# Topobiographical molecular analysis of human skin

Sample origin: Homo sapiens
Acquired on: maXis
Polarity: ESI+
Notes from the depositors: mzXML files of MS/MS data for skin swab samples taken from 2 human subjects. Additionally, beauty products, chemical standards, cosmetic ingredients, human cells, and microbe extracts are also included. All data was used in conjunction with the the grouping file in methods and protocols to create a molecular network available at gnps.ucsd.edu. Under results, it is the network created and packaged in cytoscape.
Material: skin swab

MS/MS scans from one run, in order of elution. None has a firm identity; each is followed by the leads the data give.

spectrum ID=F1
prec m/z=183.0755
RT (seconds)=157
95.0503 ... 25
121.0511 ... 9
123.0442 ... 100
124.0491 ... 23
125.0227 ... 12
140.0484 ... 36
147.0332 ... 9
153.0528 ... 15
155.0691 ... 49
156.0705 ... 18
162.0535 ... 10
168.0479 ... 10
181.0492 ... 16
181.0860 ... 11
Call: Ion formula probably C8H11N2O3+.

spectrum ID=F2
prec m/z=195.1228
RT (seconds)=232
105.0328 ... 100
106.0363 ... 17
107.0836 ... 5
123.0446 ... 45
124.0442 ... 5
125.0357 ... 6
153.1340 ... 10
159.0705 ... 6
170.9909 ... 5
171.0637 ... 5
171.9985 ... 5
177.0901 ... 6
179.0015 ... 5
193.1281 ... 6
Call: Ion formula probably C8H19O5+. Possibly formed in the source.

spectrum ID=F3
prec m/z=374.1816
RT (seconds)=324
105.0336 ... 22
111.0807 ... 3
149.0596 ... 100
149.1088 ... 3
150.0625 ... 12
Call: Ion C17H28NO8+, likely [M+NH4]+ of C17H24O8; structure open.
Peak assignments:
  m/z 149.0596 C9H9O2+
  m/z 105.0336 C7H5O+
Structure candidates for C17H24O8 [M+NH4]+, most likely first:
  O=C(O)COCCOCCOCCOCCOC(=O)c1ccccc1 (0.46)
  something else (0.54)

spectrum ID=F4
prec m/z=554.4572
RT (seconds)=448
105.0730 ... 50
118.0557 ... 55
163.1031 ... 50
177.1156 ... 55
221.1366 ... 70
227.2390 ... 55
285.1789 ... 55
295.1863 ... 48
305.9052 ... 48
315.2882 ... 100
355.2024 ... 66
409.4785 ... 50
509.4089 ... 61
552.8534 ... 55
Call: Ion formula probably C29H64NO8+. A better scan would help confirm this.

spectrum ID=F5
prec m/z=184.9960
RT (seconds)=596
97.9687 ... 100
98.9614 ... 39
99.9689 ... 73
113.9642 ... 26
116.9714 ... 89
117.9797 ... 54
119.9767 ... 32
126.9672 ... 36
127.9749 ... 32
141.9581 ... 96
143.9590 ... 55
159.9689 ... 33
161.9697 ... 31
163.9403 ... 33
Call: Reads as inorganic or metal-containing ion.
